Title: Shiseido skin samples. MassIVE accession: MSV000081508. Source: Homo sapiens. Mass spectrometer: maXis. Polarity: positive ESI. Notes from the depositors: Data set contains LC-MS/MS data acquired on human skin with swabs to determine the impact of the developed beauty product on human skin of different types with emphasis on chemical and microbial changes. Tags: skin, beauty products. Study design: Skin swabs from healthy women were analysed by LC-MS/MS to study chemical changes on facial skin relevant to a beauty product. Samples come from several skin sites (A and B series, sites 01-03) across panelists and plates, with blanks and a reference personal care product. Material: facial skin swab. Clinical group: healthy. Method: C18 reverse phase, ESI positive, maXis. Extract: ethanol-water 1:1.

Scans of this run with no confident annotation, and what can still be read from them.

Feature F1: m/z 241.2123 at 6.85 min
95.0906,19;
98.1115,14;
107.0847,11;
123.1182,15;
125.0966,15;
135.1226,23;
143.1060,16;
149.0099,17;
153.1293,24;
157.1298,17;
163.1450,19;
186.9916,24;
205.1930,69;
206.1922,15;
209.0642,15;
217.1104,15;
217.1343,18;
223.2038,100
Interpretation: Neutral losses: H2O to 223.2038, 2 H2O to 205.1930. No formula scored well. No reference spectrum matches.

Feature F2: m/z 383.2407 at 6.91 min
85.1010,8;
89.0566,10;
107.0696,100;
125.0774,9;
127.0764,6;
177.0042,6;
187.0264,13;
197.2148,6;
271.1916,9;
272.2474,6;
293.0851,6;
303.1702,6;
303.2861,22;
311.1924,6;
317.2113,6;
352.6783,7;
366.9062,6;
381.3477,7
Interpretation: Neutral losses: SO3 to 303.2861. Fragments with one fitting formula: 107.0696 C4H11O3+, 85.1010 C6H13+. No formula scored well. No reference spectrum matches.

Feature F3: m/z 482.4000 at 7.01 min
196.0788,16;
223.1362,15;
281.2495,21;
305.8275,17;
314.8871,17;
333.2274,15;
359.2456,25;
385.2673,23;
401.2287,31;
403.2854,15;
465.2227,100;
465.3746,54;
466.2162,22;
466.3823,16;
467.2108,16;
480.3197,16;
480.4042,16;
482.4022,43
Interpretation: Neutral losses: NH3 to 465.3746. No formula scored well. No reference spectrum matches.

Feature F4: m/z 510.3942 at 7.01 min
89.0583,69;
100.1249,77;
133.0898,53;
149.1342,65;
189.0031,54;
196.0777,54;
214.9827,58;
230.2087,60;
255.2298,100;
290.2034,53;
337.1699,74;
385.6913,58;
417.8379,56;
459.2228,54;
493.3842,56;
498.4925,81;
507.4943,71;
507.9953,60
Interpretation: Tentative composition C26H56NO8+. This scan alone may not settle the call. Some main peaks are unassigned, so the spectrum may be mixed.

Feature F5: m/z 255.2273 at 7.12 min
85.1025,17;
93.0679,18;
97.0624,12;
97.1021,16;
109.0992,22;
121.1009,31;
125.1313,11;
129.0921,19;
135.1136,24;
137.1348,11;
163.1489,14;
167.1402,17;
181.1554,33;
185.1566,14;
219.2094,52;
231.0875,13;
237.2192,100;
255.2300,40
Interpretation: No formula scored well. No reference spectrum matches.

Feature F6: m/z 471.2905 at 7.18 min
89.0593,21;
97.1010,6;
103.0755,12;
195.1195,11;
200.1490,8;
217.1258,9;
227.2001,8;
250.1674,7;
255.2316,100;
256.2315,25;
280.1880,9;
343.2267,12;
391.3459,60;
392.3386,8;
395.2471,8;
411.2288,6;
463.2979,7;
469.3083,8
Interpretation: Fragments with one fitting formula: 97.1010 C7H13+, 89.0593 C4H9O2+. No formula scored well. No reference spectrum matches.

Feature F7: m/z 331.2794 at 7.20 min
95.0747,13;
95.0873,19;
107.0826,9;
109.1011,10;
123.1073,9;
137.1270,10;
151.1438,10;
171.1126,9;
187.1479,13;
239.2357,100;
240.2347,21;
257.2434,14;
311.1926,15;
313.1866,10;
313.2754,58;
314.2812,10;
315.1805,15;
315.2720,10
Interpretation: Fragments with one fitting formula: 95.0873 C7H11+. No formula scored well. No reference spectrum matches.

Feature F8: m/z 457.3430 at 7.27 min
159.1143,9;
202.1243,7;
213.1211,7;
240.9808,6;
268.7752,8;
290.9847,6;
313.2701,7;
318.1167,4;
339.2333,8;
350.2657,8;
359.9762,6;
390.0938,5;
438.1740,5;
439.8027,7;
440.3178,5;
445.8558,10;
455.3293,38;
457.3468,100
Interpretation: Neutral losses: NH3 to 440.3178. Formula candidates: C28H45N2O3+, score 0.56. The first would be C28H44N2O3 as [M+H]+. Assuming C28H45N2O3+: assigned ions: 440.3178 C28H42NO3+, 350.2657 C21H36NO3+, 339.2333 C23H31O2+, 213.1211 C10H17N2O3+, 202.1243 C13H16NO+, 159.1143 C7H15N2O2+. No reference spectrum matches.

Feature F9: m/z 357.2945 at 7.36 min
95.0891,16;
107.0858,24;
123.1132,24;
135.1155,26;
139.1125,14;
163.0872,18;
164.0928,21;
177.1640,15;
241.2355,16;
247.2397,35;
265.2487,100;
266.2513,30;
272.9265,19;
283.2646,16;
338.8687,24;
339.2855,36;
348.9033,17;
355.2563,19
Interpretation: Neutral losses: H2O to 339.2855. No formula scored well. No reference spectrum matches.

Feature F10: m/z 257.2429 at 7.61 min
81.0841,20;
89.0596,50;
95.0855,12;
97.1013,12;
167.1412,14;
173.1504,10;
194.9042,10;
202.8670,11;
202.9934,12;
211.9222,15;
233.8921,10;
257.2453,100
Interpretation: No formula scored well. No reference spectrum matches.

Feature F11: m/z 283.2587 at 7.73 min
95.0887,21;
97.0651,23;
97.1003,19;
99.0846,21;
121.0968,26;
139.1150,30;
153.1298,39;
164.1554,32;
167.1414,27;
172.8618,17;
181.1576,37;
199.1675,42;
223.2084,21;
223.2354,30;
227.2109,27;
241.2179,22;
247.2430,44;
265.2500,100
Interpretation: Neutral losses: H2O to 265.2500, C2H4O2 to 223.2354. No formula scored well. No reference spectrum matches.

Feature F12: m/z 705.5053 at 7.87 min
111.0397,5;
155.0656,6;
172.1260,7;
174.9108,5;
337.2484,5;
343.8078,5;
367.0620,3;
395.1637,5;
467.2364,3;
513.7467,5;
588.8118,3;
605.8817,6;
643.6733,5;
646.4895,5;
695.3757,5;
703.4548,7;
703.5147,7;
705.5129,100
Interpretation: Tentative composition C36H74NaO11+. Another ion of the same compound would help confirm this.

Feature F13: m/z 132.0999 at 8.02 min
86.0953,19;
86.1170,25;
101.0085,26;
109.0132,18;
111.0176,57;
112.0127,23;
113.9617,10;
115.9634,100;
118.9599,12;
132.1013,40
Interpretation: Neutral losses: CH2O2 to 86.0953. Fragments with one fitting formula: 86.0953 C5H12N+. No formula scored well. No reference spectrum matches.

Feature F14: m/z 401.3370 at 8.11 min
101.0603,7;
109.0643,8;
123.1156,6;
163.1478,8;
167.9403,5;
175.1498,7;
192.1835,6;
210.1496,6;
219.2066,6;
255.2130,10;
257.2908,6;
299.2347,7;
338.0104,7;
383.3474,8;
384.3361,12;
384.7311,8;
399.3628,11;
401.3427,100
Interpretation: Tentative composition C27H45O2+. This scan alone may not settle the call.

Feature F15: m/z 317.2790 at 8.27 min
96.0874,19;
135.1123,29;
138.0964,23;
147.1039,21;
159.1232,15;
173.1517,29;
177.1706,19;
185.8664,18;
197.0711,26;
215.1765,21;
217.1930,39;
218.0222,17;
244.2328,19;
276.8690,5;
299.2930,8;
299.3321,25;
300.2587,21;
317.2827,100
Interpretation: Formula candidates: C17H37N2O3+, score 0.08. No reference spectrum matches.

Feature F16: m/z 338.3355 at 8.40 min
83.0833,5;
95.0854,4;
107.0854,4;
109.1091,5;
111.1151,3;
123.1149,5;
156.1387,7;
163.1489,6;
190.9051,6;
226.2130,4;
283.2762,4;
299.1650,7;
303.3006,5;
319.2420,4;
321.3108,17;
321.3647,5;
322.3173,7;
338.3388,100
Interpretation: Neutral losses: NH3 to 321.3108, H2O + NH3 to 303.3006. Fragments with one fitting formula: 111.1151 C8H15+. No formula scored well. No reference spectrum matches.

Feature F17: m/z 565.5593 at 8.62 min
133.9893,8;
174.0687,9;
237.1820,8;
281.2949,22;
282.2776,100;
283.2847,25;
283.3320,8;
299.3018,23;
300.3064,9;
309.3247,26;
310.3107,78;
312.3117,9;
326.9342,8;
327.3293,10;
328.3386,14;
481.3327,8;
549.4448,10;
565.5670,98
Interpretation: Likely N-[2-(hexadecanoylamino)ethyl]octadecanamide, CCCCCCCCCCCCCCCCCC(=O)NCCNC(=O)CCCCCCCCCCCCCCC or a close isomer (C36H72N2O2, [M+H]+). Likely class: Fatty Acyls. Confidence 0.73.
Candidates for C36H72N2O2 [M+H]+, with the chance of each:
  N-[2-(hexadecanoylamino)ethyl]octadecanamide, CCCCCCCCCCCCCCCCCC(=O)NCCNC(=O)CCCCCCCCCCCCCCC: 73%
  something else: 27%
Assigned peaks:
  281.2949 C18H37N2+
  282.2776 C18H36NO+
  309.3247 C20H41N2+
  310.3107 C20H40NO+
  327.3293 C21H43O2+
  565.5670 precursor

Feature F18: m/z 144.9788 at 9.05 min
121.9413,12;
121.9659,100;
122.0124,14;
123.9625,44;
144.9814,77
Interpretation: Likely inorganic or metal-containing ion. This scan alone may not settle the call. Confidence 0.72.

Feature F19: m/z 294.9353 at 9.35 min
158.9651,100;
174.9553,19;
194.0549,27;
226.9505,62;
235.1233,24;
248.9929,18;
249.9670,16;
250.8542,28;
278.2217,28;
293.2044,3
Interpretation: Probably not a sample metabolite as such: salt cluster ion, C4H4O8Na5+. This scan alone may not settle the call. Confidence 0.94.

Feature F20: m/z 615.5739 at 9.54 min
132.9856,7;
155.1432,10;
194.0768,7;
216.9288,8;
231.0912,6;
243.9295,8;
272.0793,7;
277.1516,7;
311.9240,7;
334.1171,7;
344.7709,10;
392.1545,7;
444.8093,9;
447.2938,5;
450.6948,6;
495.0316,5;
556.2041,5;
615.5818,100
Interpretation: Tentative composition C38H76N2NaO2+. Another ion of the same compound would help confirm this.

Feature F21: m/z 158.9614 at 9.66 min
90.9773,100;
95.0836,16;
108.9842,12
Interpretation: Likely inorganic or metal-containing ion. This scan alone may not settle the call. Confidence 0.76.

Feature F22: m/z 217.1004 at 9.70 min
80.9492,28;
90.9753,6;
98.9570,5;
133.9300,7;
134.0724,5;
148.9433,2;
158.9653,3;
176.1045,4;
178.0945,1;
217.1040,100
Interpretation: Likely inorganic or metal-containing ion. This scan alone may not settle the call. Confidence 0.76.

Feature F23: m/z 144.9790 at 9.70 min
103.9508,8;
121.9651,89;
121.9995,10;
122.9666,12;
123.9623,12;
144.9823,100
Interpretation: Likely inorganic or metal-containing ion. This scan alone may not settle the call. Confidence 0.73.

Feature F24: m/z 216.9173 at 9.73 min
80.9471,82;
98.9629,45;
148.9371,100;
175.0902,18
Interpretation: Likely inorganic or metal-containing ion. This scan alone may not settle the call. Confidence 0.78.

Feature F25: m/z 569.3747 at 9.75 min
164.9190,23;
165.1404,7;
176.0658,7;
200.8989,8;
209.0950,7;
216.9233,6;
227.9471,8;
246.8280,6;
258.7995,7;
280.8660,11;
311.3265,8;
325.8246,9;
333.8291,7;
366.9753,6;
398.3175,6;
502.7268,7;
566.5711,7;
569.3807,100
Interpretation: Tentative composition C33H54NaO6+. Another ion of the same compound would help confirm this.
